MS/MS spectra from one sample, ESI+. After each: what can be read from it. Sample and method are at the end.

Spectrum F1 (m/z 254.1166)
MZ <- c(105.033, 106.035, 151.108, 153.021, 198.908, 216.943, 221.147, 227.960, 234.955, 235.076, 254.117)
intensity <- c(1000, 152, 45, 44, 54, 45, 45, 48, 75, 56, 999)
annotation <- c("C7H5O+", NA, NA, NA, NA, NA, NA, NA, NA, NA, "precursor")
Call: Composition C16H16NO2+; not identified further. A better scan would help confirm this. Confidence 0.97. RT 206 s.

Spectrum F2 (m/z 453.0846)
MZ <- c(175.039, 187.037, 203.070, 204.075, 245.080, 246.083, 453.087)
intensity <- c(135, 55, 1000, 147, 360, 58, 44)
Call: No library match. Candidate ion formulas, none certain: C12H25N2O12S2+ 0.10. RT 208 s.

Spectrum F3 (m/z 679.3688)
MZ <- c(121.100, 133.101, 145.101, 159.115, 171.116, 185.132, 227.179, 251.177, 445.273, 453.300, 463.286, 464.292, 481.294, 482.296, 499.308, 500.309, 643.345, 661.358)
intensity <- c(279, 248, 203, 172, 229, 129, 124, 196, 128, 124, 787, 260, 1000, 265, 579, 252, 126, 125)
annotation <- c("C9H13+", "C10H13+", "C11H13+", "C12H15+", "C13H15+", "C14H17+", "C17H23+", "C19H23+", NA, NA, "C23H43O9+", NA, NA, NA, "C23H47O11+", NA, "C36H51O10+ (2 H2O lost)", "C36H53O11+ (H2O lost)")
Call: C36H55O12+; most likely C36H54O12 as [M+H]+. No structure assigned. Confidence 0.84. RT 210 s.

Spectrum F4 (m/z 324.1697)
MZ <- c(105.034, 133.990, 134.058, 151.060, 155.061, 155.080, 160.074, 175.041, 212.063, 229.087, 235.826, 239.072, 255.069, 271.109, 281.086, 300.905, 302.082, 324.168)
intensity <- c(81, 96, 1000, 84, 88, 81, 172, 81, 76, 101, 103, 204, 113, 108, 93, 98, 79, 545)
annotation <- c("C7H5O+", NA, "C8H8NO+", NA, "C10H7N2+", "C7H11N2O2+", "C10H10NO+", NA, NA, NA, NA, NA, NA, NA, NA, NA, NA, "precursor")
Call: Best ion formula, uncertain: C19H22N3O2+. Confidence 0.54. RT 213 s.

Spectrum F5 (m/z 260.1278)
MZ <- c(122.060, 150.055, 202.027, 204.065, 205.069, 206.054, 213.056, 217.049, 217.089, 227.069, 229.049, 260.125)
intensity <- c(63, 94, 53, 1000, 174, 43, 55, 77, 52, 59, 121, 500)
annotation <- c("C7H8NO+", "C8H8NO2+", NA, "C11H10NO3+ (C4H8 lost)", NA, NA, NA, NA, NA, NA, NA, "precursor")
Call: C15H18NO3+; most likely C15H17NO3 as [M+H]+. No structure assigned. A better scan would help confirm this. Confidence 0.77. RT 214 s.

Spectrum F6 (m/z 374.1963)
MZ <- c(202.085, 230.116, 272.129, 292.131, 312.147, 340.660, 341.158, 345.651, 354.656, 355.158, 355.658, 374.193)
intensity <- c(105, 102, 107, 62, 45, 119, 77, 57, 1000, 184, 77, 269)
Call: Composition C21H28NO5+; not identified further. A better scan would help confirm this. Some main peaks are unassigned, so the spectrum may be mixed. RT 215 s.

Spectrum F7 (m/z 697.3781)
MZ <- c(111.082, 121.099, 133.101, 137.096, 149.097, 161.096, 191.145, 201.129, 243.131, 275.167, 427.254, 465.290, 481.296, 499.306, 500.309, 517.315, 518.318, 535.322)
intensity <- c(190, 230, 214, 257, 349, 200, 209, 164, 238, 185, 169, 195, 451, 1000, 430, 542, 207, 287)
annotation <- c(NA, "C9H13+", "C10H13+", "C9H13O+", NA, "C11H13O+", NA, NA, NA, NA, "C19H39O10+", NA, "C23H45O10+", NA, NA, "C30H45O7+", NA, "C30H47O8+")
Call: Best ion formula, uncertain: C36H57O13+. Confidence 0.90. RT 218 s.

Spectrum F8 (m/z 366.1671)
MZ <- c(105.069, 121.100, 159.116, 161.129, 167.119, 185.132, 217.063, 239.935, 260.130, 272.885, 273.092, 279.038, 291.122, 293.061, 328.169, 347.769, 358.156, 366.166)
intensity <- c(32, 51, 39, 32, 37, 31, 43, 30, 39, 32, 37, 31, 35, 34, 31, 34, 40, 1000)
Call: Composition C20H25NNaO4+; not identified further. Another ion of the same compound would help confirm this. RT 220 s.

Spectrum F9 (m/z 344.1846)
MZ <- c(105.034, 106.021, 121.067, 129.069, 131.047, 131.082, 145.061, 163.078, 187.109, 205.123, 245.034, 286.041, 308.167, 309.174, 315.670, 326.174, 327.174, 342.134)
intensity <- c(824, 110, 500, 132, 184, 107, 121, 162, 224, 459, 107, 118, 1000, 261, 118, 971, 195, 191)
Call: Composition C20H26NO4+; not identified further. A better scan would help confirm this. RT 221 s.

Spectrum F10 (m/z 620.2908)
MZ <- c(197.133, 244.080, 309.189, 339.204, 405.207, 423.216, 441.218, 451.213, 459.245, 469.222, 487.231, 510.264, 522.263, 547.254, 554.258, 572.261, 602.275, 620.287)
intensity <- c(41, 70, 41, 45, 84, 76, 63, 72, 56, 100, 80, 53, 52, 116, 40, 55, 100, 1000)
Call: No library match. Formula: undetermined. Neutral losses: H2O to 602.275. RT 224 s.

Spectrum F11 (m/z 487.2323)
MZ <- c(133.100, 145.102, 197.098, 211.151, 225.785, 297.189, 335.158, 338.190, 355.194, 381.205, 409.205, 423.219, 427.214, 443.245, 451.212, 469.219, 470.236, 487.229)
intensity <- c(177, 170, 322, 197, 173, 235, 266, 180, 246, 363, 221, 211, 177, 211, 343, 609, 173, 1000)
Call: Best ion formula, uncertain: C27H35O8+. RT 225 s.

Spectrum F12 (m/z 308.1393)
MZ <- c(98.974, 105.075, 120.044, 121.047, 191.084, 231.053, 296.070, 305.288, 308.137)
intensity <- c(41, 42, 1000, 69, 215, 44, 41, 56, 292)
annotation <- c(NA, NA, "C7H6NO+", NA, "C15H11+", NA, NA, NA, "precursor")
Call: C18H18N3O2+; most likely C18H17N3O2 as [M+H]+. No structure assigned. A better scan would help confirm this. Confidence 0.77. RT 227 s.

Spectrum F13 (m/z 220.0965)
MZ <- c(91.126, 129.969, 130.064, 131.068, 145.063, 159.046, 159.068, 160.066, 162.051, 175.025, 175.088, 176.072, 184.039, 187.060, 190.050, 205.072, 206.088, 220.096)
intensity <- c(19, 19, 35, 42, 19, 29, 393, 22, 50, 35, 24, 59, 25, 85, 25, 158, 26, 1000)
annotation <- c(NA, NA, "C9H8N+ (C3H6O3 lost)", NA, NA, NA, NA, NA, NA, NA, NA, NA, NA, NA, "C10H8NO3+ (C2H6 lost)", NA, NA, "precursor")
Call: Composition C12H14NO3+; not identified further. A better scan would help confirm this. Confidence 0.97. RT 230 s.

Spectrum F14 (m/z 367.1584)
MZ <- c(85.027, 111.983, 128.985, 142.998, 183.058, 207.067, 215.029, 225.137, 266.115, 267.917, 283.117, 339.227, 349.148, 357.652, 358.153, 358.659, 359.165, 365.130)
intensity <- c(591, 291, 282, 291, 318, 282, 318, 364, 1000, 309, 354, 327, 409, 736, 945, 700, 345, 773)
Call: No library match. Formula: undetermined. Neutral losses: H2O to 349.148. RT 232 s.

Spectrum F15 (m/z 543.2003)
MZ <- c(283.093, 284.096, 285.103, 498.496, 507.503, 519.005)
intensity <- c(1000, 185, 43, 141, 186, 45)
annotation <- c("C15H16NaO4+", NA, NA, NA, NA, NA)
Call: Composition C30H32NaO8+; not identified further. A better scan would help confirm this. Confidence 0.91. RT 235 s.

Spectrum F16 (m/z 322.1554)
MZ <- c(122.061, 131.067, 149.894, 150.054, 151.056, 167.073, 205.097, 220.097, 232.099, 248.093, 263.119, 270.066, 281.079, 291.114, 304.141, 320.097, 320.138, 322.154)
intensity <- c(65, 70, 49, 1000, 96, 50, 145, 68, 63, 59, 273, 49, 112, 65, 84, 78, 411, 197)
annotation <- c(NA, NA, NA, "C8H8NO2+", NA, NA, "C11H13N2O2+", NA, NA, NA, NA, NA, NA, NA, "C19H18N3O+ (H2O lost)", NA, NA, "precursor")
Call: C19H20N3O2+; most likely C19H19N3O2 as [M+H]+. No structure assigned. Confidence 0.90. RT 244 s.

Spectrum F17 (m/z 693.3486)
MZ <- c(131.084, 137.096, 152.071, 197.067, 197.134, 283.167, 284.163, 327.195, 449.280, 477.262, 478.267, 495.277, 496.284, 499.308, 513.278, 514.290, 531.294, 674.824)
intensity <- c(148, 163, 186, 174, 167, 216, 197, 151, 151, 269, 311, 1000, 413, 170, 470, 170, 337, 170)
annotation <- c("C10H11+", "C9H13O+", NA, NA, NA, "C19H23O2+", NA, "C21H27O3+", "C33H37O+", NA, NA, "C23H43O11+", NA, NA, "C30H41O7+", NA, "C30H43O8+", NA)
Call: Best ion formula, uncertain: C36H53O13+. Confidence 0.80. RT 245 s.

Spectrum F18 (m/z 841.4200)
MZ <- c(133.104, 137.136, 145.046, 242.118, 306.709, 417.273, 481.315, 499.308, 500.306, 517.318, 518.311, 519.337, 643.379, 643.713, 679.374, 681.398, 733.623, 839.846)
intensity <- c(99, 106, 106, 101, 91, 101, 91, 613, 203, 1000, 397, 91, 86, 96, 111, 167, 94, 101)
annotation <- c(NA, NA, NA, NA, NA, NA, "C27H45O7+", "C23H47O11+", NA, NA, NA, NA, "C37H55O9+", NA, NA, NA, NA, NA)
Call: Best ion formula, uncertain: C42H65O17+. A better scan would help confirm this. Confidence 0.80. RT 245 s.
Possible structures for C42H64O17 [M+H]+ (probability): CC(C)(O)CCC(=O)C(C)(O)C1C(O)CC2(C)C3CC=C4C(C=C(OC5OC(CO)C(OC6OC(CO)C(O)C(O)C6O)C(O)C5O)C(=O)C4(C)C)C3(C)C(=O)CC12C: 0.13; CC(C)(O)CCC(=O)C(C)(O)C1C(O)CC2(C)C3CC=C4C(C=C(OC5OC(CO)C(O)C(O)C5OC5OC(CO)C(O)C(O)C5O)C(=O)C4(C)C)C3(C)C(=O)CC12C: 0.06; not listed: 0.81

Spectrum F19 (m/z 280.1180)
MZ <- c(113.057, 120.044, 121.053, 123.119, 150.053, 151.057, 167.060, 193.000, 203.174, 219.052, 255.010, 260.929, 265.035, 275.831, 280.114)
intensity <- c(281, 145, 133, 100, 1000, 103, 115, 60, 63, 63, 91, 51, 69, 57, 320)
annotation <- c(NA, "C7H6NO+", NA, NA, "C8H8NO2+", NA, NA, NA, NA, NA, NA, NA, NA, NA, "precursor")
Call: Best ion formula, uncertain: C14H18NO5+. Confidence 0.53. RT 254 s.

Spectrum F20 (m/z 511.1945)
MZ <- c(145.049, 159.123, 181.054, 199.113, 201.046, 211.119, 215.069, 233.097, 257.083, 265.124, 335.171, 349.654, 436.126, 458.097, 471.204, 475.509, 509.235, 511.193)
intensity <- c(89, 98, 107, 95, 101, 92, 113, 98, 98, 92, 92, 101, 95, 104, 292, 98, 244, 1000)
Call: Composition C26H32NaO9+; not identified further. Another ion of the same compound would help confirm this. RT 259 s.

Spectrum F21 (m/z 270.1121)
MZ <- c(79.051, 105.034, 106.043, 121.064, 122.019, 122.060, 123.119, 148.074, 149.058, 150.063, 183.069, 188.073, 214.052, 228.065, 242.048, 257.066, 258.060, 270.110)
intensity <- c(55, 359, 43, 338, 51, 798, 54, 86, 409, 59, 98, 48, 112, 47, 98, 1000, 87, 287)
annotation <- c(NA, "C7H5O+", NA, "C8H9O+", NA, "C7H8NO+", NA, "C9H10NO+", "C9H9O2+", NA, NA, NA, NA, "C13H10NO3+ (C3H6 lost)", NA, NA, NA, "precursor")
Call: C16H16NO3+; most likely C16H15NO3 as [M+H]+. No structure assigned. Confidence 0.92. RT 261 s.

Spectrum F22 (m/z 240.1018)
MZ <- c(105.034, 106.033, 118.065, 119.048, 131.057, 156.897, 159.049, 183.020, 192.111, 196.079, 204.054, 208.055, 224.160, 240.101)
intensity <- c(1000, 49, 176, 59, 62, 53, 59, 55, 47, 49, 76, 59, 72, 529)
annotation <- c("C7H5O+", NA, "C8H8N+", "C8H7O+", NA, NA, NA, NA, NA, NA, NA, NA, NA, "precursor")
Call: C15H14NO2+; most likely C15H13NO2 as [M+H]+. No structure assigned. A better scan would help confirm this. Confidence 0.81. RT 264 s.
Possible structures for C15H13NO2 [M+H]+ (probability): N-(2-phenylacetyl)benzamide, O=C(Cc1ccccc1)NC(=O)c1ccccc1: 0.09; n-(2-oxo-2-phenylethyl)benzamide, O=C(CNC(=O)c1ccccc1)c1ccccc1: 0.06; not listed: 0.85

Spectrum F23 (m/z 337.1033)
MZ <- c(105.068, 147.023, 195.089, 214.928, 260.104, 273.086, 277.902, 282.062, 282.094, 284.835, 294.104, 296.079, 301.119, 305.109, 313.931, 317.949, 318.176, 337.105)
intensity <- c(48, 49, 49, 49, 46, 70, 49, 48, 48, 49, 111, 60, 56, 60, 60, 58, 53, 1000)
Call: Best ion formula, uncertain: C18H18NaO5+. Another ion of the same compound would help confirm this. RT 264 s.

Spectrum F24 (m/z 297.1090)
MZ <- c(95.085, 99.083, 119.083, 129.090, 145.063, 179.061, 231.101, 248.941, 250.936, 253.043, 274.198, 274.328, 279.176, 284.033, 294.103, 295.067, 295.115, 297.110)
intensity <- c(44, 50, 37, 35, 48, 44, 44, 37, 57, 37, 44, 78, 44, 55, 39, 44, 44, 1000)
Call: Composition C16H18NaO4+; not identified further. Another ion of the same compound would help confirm this. RT 268 s.

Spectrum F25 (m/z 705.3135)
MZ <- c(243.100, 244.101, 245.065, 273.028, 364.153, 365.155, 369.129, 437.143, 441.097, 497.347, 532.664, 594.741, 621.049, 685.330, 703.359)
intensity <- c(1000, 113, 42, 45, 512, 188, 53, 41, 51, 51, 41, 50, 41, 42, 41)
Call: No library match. Candidate ion formulas, none certain: C38H49N4O5S2+ 0.21. RT 272 s.

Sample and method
Species: Citrus sinensis
MS platform: maXis 4G
Preparation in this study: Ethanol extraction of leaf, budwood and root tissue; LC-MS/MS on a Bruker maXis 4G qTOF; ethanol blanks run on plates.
This injection: setting: orchard grove; health: Sick; strain: Ruby Red scion; extract: ethanol; genotype: rootstock 897 (Cleo x Flying Dragon Trifoliate); disease rating: 4.5; material: Roots
Title: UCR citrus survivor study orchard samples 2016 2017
